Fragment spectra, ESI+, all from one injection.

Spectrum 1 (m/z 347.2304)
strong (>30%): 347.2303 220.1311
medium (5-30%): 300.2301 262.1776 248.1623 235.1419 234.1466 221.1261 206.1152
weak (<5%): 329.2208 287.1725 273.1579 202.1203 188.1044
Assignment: Tentative composition C18H32N2NaO3+. Estimated probability 0.56. tR 894 s.
Peak assignments: 347.2303 C18H32N2NaO3+ precursor; 329.2208 C18H30N2NaO2+ loss of H2O; 273.1579 C14H22N2NaO2+ loss of C4H10O; 262.1776 C14H25NNaO2+ loss of C4H7NO; 248.1623 C13H23NNaO2+ loss of C5H9NO; 235.1419 C11H20N2NaO2+ loss of C7H12O; 234.1466 C12H21NNaO2+ loss of C6H11NO; 221.1261 C10H18N2NaO2+ loss of C8H14O; 220.1311 C11H19NNaO2+ loss of C7H13NO; 206.1152 C10H17NNaO2+ loss of C8H15NO; 202.1203 C11H17NNaO+ loss of C7H15NO2

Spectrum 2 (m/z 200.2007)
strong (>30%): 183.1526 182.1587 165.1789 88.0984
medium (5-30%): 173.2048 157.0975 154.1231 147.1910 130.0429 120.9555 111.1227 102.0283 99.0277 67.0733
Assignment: Tentative composition C12H26NO+. Much of the strong signal is not assigned to this ion. tR 902 s.

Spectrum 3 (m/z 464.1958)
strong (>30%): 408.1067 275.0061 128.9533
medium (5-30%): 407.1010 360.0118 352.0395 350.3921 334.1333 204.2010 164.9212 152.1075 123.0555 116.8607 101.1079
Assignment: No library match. Formula: undetermined. By mass alone: 152.1075 C9H14NO+, 123.0555 C6H7N2O+, 101.1079 C5H13N2+. tR 919 s.

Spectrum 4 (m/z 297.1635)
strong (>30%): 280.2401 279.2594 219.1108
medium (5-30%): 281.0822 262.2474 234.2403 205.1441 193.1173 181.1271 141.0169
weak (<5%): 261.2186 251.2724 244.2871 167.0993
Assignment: The ion is C23H21+. A better scan would help confirm this. Much of the strong signal is not assigned to this ion. tR 930 s.

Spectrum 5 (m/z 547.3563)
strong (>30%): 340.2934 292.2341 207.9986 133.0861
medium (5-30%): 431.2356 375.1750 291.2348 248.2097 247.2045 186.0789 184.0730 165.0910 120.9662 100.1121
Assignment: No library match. Formula: undetermined. By mass alone: 133.0861 C6H13O3+, 100.1121 C6H14N+. Often a marker: 133.0861 (polyethylene glycol unit); isomers are possible. tR 930 s.

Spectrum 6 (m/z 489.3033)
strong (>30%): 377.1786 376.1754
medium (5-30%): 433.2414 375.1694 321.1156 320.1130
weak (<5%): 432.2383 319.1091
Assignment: Tentative composition C29H44O4P+. What was isolated is the M+2 isotope of that ion. tR 941 s.

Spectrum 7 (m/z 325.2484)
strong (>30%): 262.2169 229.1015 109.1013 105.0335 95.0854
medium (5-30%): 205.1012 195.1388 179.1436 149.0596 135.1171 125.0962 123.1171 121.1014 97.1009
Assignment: Tentative composition C18H33N2O3+. A better scan would help confirm this. Estimated probability 0.75. tR 957 s.
Peak assignments: 262.2169 C17H28NO+ loss of CH5NO2; 195.1388 C12H19O2+ loss of C6H14N2O; 179.1436 C12H19O+ loss of C6H14N2O2; 149.0596 C9H9O2+ loss of C9H24N2O; 135.1171 C10H15+ loss of C8H18N2O3; 125.0962 C8H13O+; 123.1171 C9H15+; 121.1014 C9H13+; 109.1013 C8H13+; 105.0335 C7H5O+; 97.1009 C7H13+; 95.0854 C7H11+

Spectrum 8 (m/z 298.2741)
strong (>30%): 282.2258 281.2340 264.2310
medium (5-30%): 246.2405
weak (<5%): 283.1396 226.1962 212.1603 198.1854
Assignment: The ion is C18H36NO2+. tR 963 s.

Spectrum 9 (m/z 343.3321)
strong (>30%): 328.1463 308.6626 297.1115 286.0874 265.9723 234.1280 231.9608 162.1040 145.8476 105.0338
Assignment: Tentative composition C20H43N2O2+. A better scan would help confirm this. tR 979 s.

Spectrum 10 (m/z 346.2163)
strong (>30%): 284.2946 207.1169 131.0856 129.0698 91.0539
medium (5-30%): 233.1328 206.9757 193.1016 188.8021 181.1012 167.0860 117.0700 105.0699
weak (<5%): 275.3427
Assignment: Tentative composition C24H28NO+. Estimated probability 0.82. tR 1001 s.
Peak assignments: 233.1328 C18H17+ loss of C6H11NO; 207.1169 C16H15+ loss of C8H13NO; 193.1016 C15H13+ loss of C9H15NO; 181.1012 C14H13+ loss of C10H15NO; 167.0860 C13H11+ loss of C11H17NO; 131.0856 C10H11+; 129.0698 C10H9+; 117.0700 C9H9+; 105.0699 C8H9+; 91.0539 C7H7+

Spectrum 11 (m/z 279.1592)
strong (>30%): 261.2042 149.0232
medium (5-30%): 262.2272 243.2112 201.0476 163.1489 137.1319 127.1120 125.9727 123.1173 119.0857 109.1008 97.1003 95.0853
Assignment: Likely formula C16H22O4 ([M+H]+, ion C16H23O4+). Likely class: Benzene and substituted derivatives. Estimated probability 0.82. tR 1007 s.
Structure candidates for C16H22O4 [M+H]+, most likely first: Dibutyl phthalate, CCCCOC(=O)c1ccccc1C(=O)OCCCC (12%); Octyl hydrogen phthalate, CCCCCCCCOC(=O)c1ccccc1C(=O)O (4%); Diisobutyl phthalate, CC(C)COC(=O)c1ccccc1C(=O)OCC(C)C (3%); other (81%)
Peak assignments: 163.1489 C12H19+ loss of C4H4O4; 149.0232 C8H5O3+ loss of C8H18O; 137.1319 C10H17+ loss of C6H6O4; 127.1120 C8H15O+ loss of C8H8O3; 123.1173 C9H15+ loss of C7H8O4; 119.0857 C9H11+ loss of C7H12O4; 109.1008 C8H13+ loss of C8H10O4; 97.1003 C7H13+ loss of C9H10O4; 95.0853 C7H11+ loss of C9H12O4

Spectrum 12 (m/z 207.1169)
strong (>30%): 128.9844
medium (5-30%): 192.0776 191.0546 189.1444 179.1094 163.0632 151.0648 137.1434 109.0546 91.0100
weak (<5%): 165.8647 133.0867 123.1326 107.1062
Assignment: The ion is C16H15+. A better scan would help confirm this. Much of the strong signal is not assigned to this ion. tR 1010 s.

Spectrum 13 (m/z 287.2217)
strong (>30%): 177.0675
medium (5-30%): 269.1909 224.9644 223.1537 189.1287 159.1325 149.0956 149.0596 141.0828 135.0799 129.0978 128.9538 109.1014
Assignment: Tentative composition C16H31O4+. A better scan would help confirm this. tR 1043 s.

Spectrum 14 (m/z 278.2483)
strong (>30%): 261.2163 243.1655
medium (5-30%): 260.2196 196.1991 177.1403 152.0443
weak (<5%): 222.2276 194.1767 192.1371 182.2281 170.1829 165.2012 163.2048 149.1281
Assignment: The ion is C18H32NO+. A better scan would help confirm this. Much of the strong signal is not assigned to this ion. tR 1072 s.

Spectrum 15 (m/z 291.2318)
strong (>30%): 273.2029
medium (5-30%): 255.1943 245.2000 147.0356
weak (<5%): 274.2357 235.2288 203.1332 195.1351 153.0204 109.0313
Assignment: The ion is C19H31O2+. A better scan would help confirm this. Much of the strong signal is not assigned to this ion. tR 1078 s.

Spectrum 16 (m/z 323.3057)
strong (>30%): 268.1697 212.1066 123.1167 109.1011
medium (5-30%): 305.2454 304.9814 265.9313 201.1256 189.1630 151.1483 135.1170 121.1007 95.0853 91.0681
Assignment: Tentative composition C20H39N2O+. A better scan would help confirm this. tR 1086 s.

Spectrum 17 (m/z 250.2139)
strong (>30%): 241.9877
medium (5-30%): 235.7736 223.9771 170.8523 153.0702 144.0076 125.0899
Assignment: Tentative composition C14H29NNaO+. Another ion of the same compound would help confirm this. Much of the strong signal is not assigned to this ion. tR 1095 s.

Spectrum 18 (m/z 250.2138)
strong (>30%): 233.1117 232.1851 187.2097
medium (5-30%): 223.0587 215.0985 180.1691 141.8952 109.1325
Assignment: Tentative composition C14H29NNaO+. Another ion of the same compound would help confirm this. Much of the strong signal is not assigned to this ion. tR 1100 s.

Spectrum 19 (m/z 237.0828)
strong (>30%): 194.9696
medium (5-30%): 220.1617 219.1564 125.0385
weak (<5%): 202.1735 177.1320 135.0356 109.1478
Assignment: Likely calcium adduct ion: CaC8H21O3S+. A better scan would help confirm this. Estimated probability 0.91. tR 1111 s.

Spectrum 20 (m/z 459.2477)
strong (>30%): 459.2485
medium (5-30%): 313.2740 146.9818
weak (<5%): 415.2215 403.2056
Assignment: [M+Na]+ of C21H41O7P; a weak lead is C=COP(=O)(O)OCC(O)COC(=O)CCCCCCCCCCCCCCC or something close to it. Likely class: Glycerophospholipids. Estimated probability 0.51. tR 1133 s.
Structure candidates for C21H41O7P [M+Na]+, most likely first: C=COP(=O)(O)OCC(O)COC(=O)CCCCCCCCCCCCCCC (25%); CCCCCCCCCCCCCCCC(=O)OCC(O)COP1(=O)OCCO1 (in silico) (10%); other (65%)
Peak assignments: 459.2485 C21H41NaO7P+ precursor; 415.2215 C19H37NaO6P+ loss of C2H4O; 313.2740 C19H37O3+ loss of C2H4NaO4P; 146.9818 C2H5NaO4P+

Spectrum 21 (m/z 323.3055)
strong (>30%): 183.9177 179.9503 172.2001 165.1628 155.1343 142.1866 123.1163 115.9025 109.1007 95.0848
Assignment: The ion is C20H39N2O+. tR 1153 s.

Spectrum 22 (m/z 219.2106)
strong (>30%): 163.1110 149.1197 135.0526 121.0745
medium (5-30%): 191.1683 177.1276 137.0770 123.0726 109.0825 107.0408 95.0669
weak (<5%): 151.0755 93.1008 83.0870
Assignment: The ion is C16H27+. A better scan would help confirm this. Much of the strong signal is not assigned to this ion. tR 1171 s.

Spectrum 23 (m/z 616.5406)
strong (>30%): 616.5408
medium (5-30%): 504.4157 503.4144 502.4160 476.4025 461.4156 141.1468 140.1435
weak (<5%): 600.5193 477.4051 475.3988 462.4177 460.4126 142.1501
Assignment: Likely inorganic or metal-containing ion. A better scan would help confirm this. Estimated probability 0.78. tR 1185 s.

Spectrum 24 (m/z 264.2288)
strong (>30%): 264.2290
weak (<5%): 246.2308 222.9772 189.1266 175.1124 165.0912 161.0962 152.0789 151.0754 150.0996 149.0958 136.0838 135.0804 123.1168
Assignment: Tentative composition C15H31NNaO+. Another ion of the same compound would help confirm this. tR 1204 s.

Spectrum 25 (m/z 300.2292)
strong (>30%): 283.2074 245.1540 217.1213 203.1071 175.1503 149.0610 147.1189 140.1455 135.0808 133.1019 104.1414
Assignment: The ion is C18H31NNaO+. Another ion of the same compound would help confirm this. Much of the strong signal is not assigned to this ion. tR 1227 s.

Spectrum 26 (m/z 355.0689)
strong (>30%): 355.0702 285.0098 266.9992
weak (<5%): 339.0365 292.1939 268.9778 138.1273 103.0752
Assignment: Likely siloxane background ion. Estimated probability 0.95. tR 1231 s.

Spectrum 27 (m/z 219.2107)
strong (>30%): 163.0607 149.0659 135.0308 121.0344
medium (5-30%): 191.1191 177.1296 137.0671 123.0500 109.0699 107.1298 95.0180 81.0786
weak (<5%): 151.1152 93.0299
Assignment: The ion is C16H27+. A better scan would help confirm this. Much of the strong signal is not assigned to this ion. tR 1241 s.

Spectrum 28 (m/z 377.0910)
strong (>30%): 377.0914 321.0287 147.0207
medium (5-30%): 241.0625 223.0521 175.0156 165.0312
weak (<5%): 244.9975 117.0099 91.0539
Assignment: Likely metal adduct ion. Estimated probability 0.66. tR 1247 s.

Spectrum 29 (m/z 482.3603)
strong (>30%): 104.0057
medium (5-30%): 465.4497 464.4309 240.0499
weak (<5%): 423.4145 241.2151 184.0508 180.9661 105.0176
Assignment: The ion is C24H53NO6P+. A better scan would help confirm this. tR 1255 s.

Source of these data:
Source: Homo sapiens
Acquired on: LTQ Orbitrap Velos
Method: lipidomics, positive mode
Treatment: MERS-CoV delta4b mutant infection
Material: Calu-3 2B4 cells
Time: 7 hours
Data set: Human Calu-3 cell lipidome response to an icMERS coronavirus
